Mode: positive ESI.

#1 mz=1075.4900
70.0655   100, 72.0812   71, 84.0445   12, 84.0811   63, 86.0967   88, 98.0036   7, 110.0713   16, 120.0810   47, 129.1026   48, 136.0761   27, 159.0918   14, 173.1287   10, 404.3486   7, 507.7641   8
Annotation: Fragments with one fitting formula: 86.0967 C5H12N+, 72.0812 C4H10N+, 70.0655 C4H8N+. Often a marker: 86.0967 (leucine or isoleucine immonium), 70.0655 (proline immonium); isomers are possible. Retention time: 278 s.

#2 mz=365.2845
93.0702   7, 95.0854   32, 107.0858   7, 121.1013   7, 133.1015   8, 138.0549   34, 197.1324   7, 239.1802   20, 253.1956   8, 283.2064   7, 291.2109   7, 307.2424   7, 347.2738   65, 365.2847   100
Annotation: Losses from the precursor: H2O to 347.2738. Tentative composition C26H37O+. This scan alone may not settle the call. (p = 0.85). Retention time: 266 s.
Possible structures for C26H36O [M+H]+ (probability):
Cc1ccc(CC2CCC3C2CCC2C3CC=C3CC(O)CCC32C)cc1 0.09
C=CC(=CC=CC)C1=CCC2C3CC=C4CC(O)CCC4(C)C3CCC12C 0.05
C=CC=CC(=CC)C1=CCC2C3CC=C4CC(O)CCC4(C)C3CCC12C 0.04
something else 0.82

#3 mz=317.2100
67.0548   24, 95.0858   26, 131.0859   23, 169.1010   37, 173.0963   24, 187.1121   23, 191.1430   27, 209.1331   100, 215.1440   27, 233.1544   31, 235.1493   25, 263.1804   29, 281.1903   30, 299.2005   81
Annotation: Losses from the precursor: H2O to 299.2005, 2 H2O to 281.1903. Tentative composition C20H29O3+. (p = 0.80). Retention time: 275 s.

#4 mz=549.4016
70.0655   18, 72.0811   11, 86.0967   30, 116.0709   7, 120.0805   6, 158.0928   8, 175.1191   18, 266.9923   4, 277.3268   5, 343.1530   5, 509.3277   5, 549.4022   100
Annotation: Tentative composition C30H53N4O5+. (p = 0.72). Retention time: 270 s.
Possible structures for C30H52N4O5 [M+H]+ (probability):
Arg-HDCA, CC(CCC(=O)NC(CCCNC(=N)N)C(=O)O)C1CCC2C3CC(O)C4CC(O)CCC4(C)C3CCC12C (in silico) 0.07
Arg-DCA, CC(CCC(=O)NC(CCCNC(=N)N)C(=O)O)C1CCC2C3CCC4CC(O)CCC4(C)C3CC(O)C12C 0.06
something else 0.87

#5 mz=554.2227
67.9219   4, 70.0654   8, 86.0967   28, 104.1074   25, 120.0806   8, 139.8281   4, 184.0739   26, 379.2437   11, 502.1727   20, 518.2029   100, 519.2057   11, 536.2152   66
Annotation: Losses from the precursor: 2 H2O to 518.2029. Fragments with one fitting formula: 104.1074 C5H14NO+, 86.0967 C5H12N+, 70.0654 C4H8N+. Often a marker: 104.1074 (choline); isomers are possible. Retention time: 274 s.

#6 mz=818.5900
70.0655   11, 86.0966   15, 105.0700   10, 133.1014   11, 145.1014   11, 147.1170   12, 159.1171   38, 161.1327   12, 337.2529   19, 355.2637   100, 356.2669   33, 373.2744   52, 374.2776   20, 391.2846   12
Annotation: Fragments with one fitting formula: 159.1171 C12H15+, 147.1170 C11H15+, 86.0966 C5H12N+. Retention time: 278 s.

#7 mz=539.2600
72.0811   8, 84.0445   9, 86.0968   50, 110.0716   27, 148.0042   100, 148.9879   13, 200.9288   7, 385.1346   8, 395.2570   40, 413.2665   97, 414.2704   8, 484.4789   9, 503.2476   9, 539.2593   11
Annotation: Fragments with one fitting formula: 110.0716 C5H8N3+, 86.0968 C5H12N+, 84.0445 C4H6NO+. Often a marker: 110.0716 (histidine immonium), 86.0968 (leucine or isoleucine immonium); isomers are possible. Retention time: 272 s.

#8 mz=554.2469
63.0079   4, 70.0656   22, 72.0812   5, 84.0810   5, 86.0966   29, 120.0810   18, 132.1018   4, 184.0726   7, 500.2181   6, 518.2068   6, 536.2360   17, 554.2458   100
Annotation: Losses from the precursor: H2O to 536.2360. Fragments with one fitting formula: 120.0810 C8H10N+, 86.0966 C5H12N+, 70.0656 C4H8N+. Often a marker: 120.0810 (phenylalanine immonium), 70.0656 (proline immonium); isomers are possible. Formula candidates: C27H37N3NaO8+ 0.62. The first would be C27H37N3O8 as [M+Na]+. Retention time: 264 s.

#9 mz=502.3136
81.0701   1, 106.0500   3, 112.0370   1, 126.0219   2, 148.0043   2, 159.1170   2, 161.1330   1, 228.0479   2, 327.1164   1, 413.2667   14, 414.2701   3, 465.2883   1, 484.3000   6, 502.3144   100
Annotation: [M+Na]+ of C27H45NO6; probably Ala-CA, CC(NC(=O)CCC(C)C1CCC2C3C(O)CC4CC(O)CCC4(C)C3CC(O)C12C)C(=O)O or a near isomer. Likely class: Steroids and steroid derivatives. (p = 0.78). Retention time: 279 s.
Possible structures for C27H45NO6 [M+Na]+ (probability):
Ala-CA, CC(NC(=O)CCC(C)C1CCC2C3C(O)CC4CC(O)CCC4(C)C3CC(O)C12C)C(=O)O 0.10
something else 0.90

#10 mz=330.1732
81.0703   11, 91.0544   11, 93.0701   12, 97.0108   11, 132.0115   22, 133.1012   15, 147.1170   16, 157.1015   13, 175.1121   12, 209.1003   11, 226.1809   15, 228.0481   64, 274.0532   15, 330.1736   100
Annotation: Main product ions: 226.1809 C13H24NO2+, 147.1170 C11H15+, 133.1012 C10H13+, 132.0115 C4H6NO2S+. Tentative composition C16H28NO4S+. (p = 0.75). Retention time: 261 s.
Possible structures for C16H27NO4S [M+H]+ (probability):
COC(=O)CCCCCCC=CCCC1NC(C(=O)O)CS1 (in silico) 0.11
something else 0.89

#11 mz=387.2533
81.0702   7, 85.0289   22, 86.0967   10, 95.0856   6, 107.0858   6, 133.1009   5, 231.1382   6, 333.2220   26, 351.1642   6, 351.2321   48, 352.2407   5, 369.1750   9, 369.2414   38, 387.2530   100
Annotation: Losses from the precursor: 2 H2O to 351.2321, 3 H2O to 333.2220. Fragments with one fitting formula: 86.0967 C5H12N+, 85.0289 C4H5O2+, 81.0702 C6H9+. Often a marker: 86.0967 (leucine or isoleucine immonium); isomers are possible. Retention time: 267 s.

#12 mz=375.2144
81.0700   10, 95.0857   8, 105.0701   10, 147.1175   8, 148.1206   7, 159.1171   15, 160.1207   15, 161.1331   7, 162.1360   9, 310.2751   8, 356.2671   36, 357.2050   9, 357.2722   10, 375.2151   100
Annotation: Losses from the precursor: H2O to 357.2050. Fragments with one fitting formula: 159.1171 C12H15+, 105.0701 C8H9+, 81.0700 C6H9+. Retention time: 277 s.

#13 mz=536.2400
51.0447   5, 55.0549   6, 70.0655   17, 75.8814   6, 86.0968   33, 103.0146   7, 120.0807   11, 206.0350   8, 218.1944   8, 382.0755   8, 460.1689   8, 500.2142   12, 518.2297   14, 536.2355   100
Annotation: Losses from the precursor: H2O to 518.2297. Fragments with one fitting formula: 120.0807 C8H10N+, 86.0968 C5H12N+, 70.0655 C4H8N+. Often a marker: 120.0807 (phenylalanine immonium), 86.0968 (leucine or isoleucine immonium), 70.0655 (proline immonium); isomers are possible. Retention time: 271 s.

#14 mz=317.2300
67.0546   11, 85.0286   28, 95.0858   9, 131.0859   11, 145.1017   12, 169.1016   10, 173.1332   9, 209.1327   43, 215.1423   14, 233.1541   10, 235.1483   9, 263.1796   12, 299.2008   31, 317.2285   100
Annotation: Fragments with one fitting formula: 145.1017 C11H13+, 131.0859 C10H11+, 85.0286 C4H5O2+. Retention time: 277 s.

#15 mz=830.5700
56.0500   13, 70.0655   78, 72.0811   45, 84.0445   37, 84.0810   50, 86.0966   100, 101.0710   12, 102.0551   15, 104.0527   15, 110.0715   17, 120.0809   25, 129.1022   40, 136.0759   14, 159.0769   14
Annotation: Fragments with one fitting formula: 86.0966 C5H12N+, 84.0810 C5H10N+, 70.0655 C4H8N+. Often a marker: 86.0966 (leucine or isoleucine immonium), 84.0810 (lysine or pipecolate immonium), 70.0655 (proline immonium); isomers are possible. Retention time: 273 s.

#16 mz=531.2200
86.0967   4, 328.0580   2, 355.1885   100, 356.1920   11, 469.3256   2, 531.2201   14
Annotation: Losses from the precursor: C6H8O6 to 355.1885. Likely formula C26H36O10 ([M+Na]+, ion C26H36NaO10+). (p = 0.82). Retention time: 278 s.

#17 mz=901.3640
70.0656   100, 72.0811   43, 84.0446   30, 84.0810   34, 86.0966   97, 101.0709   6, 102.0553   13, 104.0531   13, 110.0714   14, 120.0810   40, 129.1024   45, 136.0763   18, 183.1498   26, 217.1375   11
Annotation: Tentative composition C48H54N4NaO12+. This ion alone may not settle the call. (p = 0.73). Retention time: 264 s.

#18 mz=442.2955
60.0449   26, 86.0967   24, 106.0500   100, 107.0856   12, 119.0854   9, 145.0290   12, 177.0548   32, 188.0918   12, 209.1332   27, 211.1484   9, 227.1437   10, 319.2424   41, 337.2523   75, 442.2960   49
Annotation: Fragments: 337.2523 C24H33O+, 319.2424 C24H31+, 209.1332 C16H17+, 177.0548 C10H9O3+, 106.0500 C3H8NO3+, 60.0449 C2H6NO+. Tentative composition C27H40NO4+. (p = 0.71). Retention time: 261 s.

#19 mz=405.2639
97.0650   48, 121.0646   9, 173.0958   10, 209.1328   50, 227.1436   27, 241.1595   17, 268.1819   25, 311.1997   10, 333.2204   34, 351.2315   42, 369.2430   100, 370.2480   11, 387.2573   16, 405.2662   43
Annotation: Losses from the precursor: 2 H2O to 369.2430, 3 H2O to 351.2315. Peaks explained: 369.2430 C24H33O3+, 351.2315 C24H31O2+, 241.1595 C17H21O+, 227.1436 C16H19O+, 209.1328 C16H17+, 97.0650 C6H9O+. [M+H]+ of C24H36O5; a weak lead is 7alpha,12alpha-dihydroxy-3-oxochol-4-en-24-oate, CC(CCC(=O)O)C1CCC2C3C(O)CC4=CC(=O)CCC4(C)C3CC(O)C12C or something close to it. Likely class: Steroids and steroid derivatives. (p = 0.51). Retention time: 267 s.
Possible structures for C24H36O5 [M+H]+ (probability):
7alpha,12alpha-dihydroxy-3-oxochol-4-en-24-oate, CC(CCC(=O)O)C1CCC2C3C(O)CC4=CC(=O)CCC4(C)C3CC(O)C12C 0.36
3alpha,12alpha-Dihydroxy-6-oxo-5beta-chol-7-en-24-oic Acid, CC(CCC(=O)O)C1CCC2C3=CC(=O)C4CC(O)CCC4(C)C3CC(O)C21C 0.12
something else 0.52

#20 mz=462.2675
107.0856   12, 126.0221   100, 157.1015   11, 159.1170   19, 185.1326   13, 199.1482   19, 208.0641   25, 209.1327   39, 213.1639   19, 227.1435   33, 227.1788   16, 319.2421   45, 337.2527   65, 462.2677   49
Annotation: Tentative composition C26H40NO4S+. (p = 0.64). Retention time: 263 s.

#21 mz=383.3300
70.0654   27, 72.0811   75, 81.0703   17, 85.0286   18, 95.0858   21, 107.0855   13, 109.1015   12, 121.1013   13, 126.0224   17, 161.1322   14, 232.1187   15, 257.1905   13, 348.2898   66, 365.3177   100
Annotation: Fragments with one fitting formula: 95.0858 C7H11+, 72.0811 C4H10N+, 70.0654 C4H8N+. Often a marker: 70.0654 (proline immonium); isomers are possible. Retention time: 276 s.

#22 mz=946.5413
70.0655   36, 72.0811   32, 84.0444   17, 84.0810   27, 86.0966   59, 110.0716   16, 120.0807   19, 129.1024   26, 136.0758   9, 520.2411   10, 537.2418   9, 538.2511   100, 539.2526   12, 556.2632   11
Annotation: Fragments with one fitting formula: 86.0966 C5H12N+, 72.0811 C4H10N+, 70.0655 C4H8N+. Often a marker: 86.0966 (leucine or isoleucine immonium), 70.0655 (proline immonium); isomers are possible. Retention time: 278 s.

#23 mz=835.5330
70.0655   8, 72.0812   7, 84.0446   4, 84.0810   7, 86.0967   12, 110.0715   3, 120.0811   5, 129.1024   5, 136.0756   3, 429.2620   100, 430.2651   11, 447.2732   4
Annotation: Fragments with one fitting formula: 86.0967 C5H12N+, 84.0810 C5H10N+, 70.0655 C4H8N+. Retention time: 276 s.

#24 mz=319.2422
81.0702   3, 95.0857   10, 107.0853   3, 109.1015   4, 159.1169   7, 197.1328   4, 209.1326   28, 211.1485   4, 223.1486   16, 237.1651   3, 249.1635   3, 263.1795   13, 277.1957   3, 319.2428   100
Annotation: Losses from the precursor: C3H6 to 277.1957, C4H8 to 263.1795. Tentative composition C24H31+. This scan alone may not settle the call. (p = 0.74). Retention time: 268 s.

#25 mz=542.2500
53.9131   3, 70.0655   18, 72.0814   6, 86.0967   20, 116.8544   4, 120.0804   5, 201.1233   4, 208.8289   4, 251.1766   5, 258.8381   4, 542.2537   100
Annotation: Fragments with one fitting formula: 86.0967 C5H12N+, 72.0814 C4H10N+, 70.0655 C4H8N+. Often a marker: 86.0967 (leucine or isoleucine immonium), 70.0655 (proline immonium); isomers are possible. Formula candidates: C28H36N3O8+ 0.36. Retention time: 270 s.

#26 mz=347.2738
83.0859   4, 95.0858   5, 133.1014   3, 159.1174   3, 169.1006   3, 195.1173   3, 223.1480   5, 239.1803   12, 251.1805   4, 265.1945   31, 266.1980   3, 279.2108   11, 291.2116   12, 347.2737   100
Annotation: Losses from the precursor: C4H8 to 291.2116, C5H8 to 279.2108. Tentative composition C26H35+. This scan alone may not settle the call. (p = 0.79). Retention time: 266 s.

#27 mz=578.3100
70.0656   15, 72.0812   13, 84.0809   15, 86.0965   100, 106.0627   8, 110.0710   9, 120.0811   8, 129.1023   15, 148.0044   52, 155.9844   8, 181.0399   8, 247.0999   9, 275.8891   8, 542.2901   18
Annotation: Losses from the precursor: 2 H2O to 542.2901. Tentative composition C29H49NNaO7S+. This scan alone may not settle the call. (p = 0.52). Retention time: 265 s.

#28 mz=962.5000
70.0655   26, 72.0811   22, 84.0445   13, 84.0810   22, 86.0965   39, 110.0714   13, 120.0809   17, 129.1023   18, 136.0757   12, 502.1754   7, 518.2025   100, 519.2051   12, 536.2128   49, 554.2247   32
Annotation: Fragments with one fitting formula: 86.0965 C5H12N+, 84.0810 C5H10N+, 70.0655 C4H8N+. Often a marker: 86.0965 (leucine or isoleucine immonium), 84.0810 (lysine or pipecolate immonium), 70.0655 (proline immonium); isomers are possible. Retention time: 279 s.

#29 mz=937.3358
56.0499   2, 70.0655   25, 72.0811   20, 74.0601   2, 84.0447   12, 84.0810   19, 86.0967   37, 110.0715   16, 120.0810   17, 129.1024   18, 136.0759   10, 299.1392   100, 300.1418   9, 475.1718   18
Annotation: Assigned ions: 475.1718 C23H27N2O9+, 299.1392 C17H19N2O3+, 86.0967 C5H12N+, 84.0810 C5H10N+, 72.0811 C4H10N+, 70.0655 C4H8N+. Likely formula C45H52N4O18 ([M+H]+, ion C45H53N4O18+). Likely class: Tetrapyrroles and derivatives. (p = 0.90). Retention time: 271 s.
Possible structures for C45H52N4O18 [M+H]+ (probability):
Bilirubin diglucuronide, C=CC1=C(C)C(=Cc2[nH]c(Cc3[nH]c(C=C4NC(=O)C(C)=C4C=C)c(C)c3CCC(=O)OC3OC(C(=O)O)C(O)C(O)C3O)c(CCC(=O)OC3OC(C(=O)O)C(O)C(O)C3O)c2C)NC1=O 0.27
something else 0.73

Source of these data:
Sample origin: Mus musculus
Acquired on: Q Exactive
Preparation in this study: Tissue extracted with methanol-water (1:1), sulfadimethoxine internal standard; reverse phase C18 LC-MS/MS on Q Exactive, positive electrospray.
Extract: methanol-water (1:1)
Method: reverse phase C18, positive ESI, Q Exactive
Material: jejunum
Study: ABX 3D Mouse Plates 1-16
